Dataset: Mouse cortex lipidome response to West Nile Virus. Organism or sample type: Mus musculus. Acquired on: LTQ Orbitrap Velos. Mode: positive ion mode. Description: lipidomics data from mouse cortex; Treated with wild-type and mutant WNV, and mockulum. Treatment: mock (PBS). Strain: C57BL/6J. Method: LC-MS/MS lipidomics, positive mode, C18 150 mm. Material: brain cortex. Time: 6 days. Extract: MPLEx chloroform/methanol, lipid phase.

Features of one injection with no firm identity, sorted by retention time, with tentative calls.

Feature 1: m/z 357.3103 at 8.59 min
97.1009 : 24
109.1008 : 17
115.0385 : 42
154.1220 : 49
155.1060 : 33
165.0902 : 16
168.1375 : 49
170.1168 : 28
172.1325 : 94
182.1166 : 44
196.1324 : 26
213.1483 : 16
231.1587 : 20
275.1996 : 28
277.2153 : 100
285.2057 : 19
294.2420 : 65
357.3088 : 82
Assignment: Small ions: 115.0385 C5H7O3+, 109.1008 C8H13+, 97.1009 C7H13+. Tentative formulas, best first: C20H41N2O3+ (score 0.14, explains 75%).

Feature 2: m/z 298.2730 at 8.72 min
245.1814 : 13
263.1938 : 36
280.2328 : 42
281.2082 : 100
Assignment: Composition C18H36NO2+; not identified further. A better scan would help confirm this. Some main peaks are unassigned, so the spectrum may be mixed.

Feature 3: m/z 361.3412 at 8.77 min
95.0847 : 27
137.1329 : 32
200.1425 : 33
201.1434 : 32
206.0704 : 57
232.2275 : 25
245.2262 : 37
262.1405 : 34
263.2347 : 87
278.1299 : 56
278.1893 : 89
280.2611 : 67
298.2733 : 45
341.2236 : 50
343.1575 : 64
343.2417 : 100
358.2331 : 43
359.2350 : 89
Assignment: Small ions: 95.0847 C7H11+.

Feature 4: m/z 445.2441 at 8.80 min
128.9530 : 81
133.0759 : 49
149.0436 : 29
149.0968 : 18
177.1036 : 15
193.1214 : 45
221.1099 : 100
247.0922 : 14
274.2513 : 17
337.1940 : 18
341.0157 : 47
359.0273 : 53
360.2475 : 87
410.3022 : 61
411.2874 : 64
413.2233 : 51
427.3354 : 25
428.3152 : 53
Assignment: Small ions: 133.0759 C8H9N2+.

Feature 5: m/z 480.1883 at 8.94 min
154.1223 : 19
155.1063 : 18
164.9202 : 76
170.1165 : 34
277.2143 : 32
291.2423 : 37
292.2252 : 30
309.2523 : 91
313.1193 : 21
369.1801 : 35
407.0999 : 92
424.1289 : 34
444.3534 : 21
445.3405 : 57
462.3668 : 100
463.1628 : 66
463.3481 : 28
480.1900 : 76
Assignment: Losses from the precursor: NH3 to 463.1628. Small ions: 155.1063 C9H15O2+, 154.1223 C9H16NO+.

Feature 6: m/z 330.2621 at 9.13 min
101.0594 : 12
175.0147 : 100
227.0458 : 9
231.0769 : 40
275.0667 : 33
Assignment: Ion formula probably C18H36NO4+. A better scan would help confirm this. Some main peaks are unassigned, so the spectrum may be mixed.

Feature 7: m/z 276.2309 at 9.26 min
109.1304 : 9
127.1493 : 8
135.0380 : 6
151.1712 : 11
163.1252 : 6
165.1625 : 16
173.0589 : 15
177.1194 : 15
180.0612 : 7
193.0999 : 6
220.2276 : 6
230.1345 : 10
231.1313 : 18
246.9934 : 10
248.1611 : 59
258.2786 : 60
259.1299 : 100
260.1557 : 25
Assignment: Composition C18H30NO+; not identified further. A better scan would help confirm this. Some main peaks are unassigned, so the spectrum may be mixed.

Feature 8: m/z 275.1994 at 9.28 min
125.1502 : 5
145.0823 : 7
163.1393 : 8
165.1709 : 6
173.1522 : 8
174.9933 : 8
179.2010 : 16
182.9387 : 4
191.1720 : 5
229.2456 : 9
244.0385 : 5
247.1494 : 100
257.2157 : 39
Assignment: Composition C18H27O2+; not identified further. A better scan would help confirm this. Some main peaks are unassigned, so the spectrum may be mixed.

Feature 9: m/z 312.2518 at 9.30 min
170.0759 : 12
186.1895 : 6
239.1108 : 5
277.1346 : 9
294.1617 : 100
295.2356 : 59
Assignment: Composition C18H34NO3+; not identified further. Another ion of the same compound would help confirm this. Some main peaks are unassigned, so the spectrum may be mixed.

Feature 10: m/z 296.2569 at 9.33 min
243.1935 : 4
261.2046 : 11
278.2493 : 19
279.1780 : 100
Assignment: Composition C18H34NO2+; not identified further. Another ion of the same compound would help confirm this. Some main peaks are unassigned, so the spectrum may be mixed.

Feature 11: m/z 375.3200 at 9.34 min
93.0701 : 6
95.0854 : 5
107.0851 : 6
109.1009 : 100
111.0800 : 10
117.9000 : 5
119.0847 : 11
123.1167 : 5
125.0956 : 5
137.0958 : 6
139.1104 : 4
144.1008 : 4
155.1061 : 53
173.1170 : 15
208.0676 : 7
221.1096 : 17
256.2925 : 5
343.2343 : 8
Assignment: Small ions: 173.1170 C9H17O3+, 155.1061 C9H15O2+, 137.0958 C9H13O+, 119.0847 C9H11+, 111.0800 C7H11O+, 109.1009 C8H13+, 107.0851 C8H11+, 95.0854 C7H11+, 93.0701 C7H9+. Tentative formulas, best first: C20H43N2O4+ (score 0.40, explains 68%).

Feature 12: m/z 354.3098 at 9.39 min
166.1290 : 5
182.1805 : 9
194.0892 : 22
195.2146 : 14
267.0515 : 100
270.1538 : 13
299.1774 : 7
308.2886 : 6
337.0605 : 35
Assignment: Reads as siloxane background ion. A better scan would help confirm this. (p = 0.93)

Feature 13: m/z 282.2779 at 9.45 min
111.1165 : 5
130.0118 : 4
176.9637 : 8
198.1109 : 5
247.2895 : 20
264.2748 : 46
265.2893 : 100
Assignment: Ion formula probably C18H36NO+. Some main peaks are unassigned, so the spectrum may be mixed.

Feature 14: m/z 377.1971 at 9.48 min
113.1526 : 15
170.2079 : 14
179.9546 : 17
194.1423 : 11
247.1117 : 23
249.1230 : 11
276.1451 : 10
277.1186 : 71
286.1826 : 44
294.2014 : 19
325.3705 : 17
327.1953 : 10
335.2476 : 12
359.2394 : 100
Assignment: Ion formula probably C21H30ClN2O2+. A better scan would help confirm this.

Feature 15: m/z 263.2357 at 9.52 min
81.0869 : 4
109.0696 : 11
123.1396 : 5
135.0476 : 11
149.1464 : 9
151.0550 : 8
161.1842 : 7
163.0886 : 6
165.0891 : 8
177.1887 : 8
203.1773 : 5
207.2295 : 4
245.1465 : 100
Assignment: Composition C18H31O+; not identified further. A better scan would help confirm this. Some main peaks are unassigned, so the spectrum may be mixed.

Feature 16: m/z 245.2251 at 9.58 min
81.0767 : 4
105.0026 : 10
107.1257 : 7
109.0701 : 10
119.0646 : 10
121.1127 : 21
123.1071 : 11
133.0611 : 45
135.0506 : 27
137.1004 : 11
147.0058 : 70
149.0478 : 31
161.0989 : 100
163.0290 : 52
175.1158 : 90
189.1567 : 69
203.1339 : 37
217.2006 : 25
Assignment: Composition C18H29+; not identified further. A better scan would help confirm this. Some main peaks are unassigned, so the spectrum may be mixed.

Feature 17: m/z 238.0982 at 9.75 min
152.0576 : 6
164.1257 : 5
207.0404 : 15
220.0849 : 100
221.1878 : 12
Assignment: Composition C13H17ClNO+; not identified further. A better scan would help confirm this.

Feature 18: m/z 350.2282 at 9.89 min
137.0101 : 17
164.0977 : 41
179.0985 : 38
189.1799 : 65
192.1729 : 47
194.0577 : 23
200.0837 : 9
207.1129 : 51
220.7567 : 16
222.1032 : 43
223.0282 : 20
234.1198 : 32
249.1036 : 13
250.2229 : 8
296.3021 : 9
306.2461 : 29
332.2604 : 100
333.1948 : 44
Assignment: Ion formula probably C18H33NNaO4+. A better scan would help confirm this. Some main peaks are unassigned, so the spectrum may be mixed.

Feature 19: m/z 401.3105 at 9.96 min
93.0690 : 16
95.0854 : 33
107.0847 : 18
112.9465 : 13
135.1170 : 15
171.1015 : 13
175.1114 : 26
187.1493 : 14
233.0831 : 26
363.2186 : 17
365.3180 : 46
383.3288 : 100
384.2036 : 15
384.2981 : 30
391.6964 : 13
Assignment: Small ions: 171.1015 C9H15O3+, 135.1170 C10H15+, 107.0847 C8H11+, 95.0854 C7H11+, 93.0690 C7H9+.

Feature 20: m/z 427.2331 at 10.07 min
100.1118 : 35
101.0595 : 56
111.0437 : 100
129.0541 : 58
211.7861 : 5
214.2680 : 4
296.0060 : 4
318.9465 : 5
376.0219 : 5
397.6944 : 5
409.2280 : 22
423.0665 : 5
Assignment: Small ions: 111.0437 C6H7O2+, 101.0595 C5H9O2+, 100.1118 C6H14N+.

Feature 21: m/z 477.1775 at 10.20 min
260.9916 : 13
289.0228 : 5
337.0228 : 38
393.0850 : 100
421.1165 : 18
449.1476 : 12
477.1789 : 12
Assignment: Ion formula probably C21H35O8P2+. A better scan would help confirm this. (p = 0.72).
Chance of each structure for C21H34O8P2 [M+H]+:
CCOP1(=O)OCC2(CO1)COP(=O)(Oc1ccc(C(C)(C)C)cc1C(C)(C)C)OC2 (in silico) (0.07)
CCOP1(=O)OCC2(CO1)COP(=O)(Oc1c(C(C)(C)C)cccc1C(C)(C)C)OC2 (in silico) (0.03)
not listed (0.90)
Fragment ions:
260.9916 C5H11O8P2+
289.0228 C7H15O8P2+
337.0228 C11H15O8P2+
393.0850 C15H23O8P2+
421.1165 C17H27O8P2+
449.1476 C19H31O8P2+
477.1789 C21H35O8P2+ (precursor)

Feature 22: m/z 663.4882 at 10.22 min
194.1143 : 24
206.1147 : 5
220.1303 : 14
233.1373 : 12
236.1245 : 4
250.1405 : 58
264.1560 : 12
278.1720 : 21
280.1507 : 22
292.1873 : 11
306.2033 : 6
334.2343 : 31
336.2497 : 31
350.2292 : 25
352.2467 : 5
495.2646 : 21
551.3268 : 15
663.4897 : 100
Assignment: Ion formula probably C36H68N2NaO7+. This spectrum alone may not be enough to confirm it. (p = 0.59).
Chance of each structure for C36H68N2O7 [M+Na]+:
CC(C)CCCCCCCCCCCC(=O)OC(CCCCCCCCCCC(C)C)CC(=O)NCC(=O)NC(CO)C(=O)O (0.18)
CC(C)CCCCCCCCCCCC(CC(=O)NCC(=O)NC(CO)C(=O)O)OC(=O)CCCCCCCCCCC(C)C (in silico) (0.04)
Topostin D (D640), CCCCCCCCCCCCCC(CC(=O)NCC(=O)NC(CO)C(=O)O)OC(=O)CCCCCCCCCCCC(C)C (0.03)
NAGlySer 15:0/16:0, CCCCCCCCCCCCCCC(=O)OC(CCCCCCCC)CCCCCCC(=O)NCC(=O)NC(CO)C(=O)O (0.03)
not listed (0.72)
Fragment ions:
194.1143 C9H17NNaO2+
206.1147 C10H17NNaO2+
220.1303 C11H19NNaO2+
233.1373 C11H21O5+
236.1245 C11H19NNaO3+
250.1405 C12H21NNaO3+
264.1560 C13H23NNaO3+
278.1720 C14H25NNaO3+
280.1507 C13H23NNaO4+
292.1873 C15H27NNaO3+
306.2033 C16H29NNaO3+
334.2343 C18H33NNaO3+
336.2497 C18H35NNaO3+
350.2292 C18H33NNaO4+
352.2467 C20H34NO4+
663.4897 C36H68N2NaO7+ (precursor)

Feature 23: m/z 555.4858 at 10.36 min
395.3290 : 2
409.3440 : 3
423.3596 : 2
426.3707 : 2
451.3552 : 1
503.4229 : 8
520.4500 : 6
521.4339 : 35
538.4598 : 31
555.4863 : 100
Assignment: Ion formula probably C36H63N2O2+. A better scan would help confirm this.

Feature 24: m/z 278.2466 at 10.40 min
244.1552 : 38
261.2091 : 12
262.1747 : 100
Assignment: Composition C18H32NO+; not identified further. A better scan would help confirm this. Some main peaks are unassigned, so the spectrum may be mixed.

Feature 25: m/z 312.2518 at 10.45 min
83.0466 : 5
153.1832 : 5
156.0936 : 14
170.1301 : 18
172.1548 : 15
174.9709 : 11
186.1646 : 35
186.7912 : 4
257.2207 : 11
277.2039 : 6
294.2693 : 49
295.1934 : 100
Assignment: Composition C18H34NO3+; not identified further. A better scan would help confirm this. Some main peaks are unassigned, so the spectrum may be mixed.
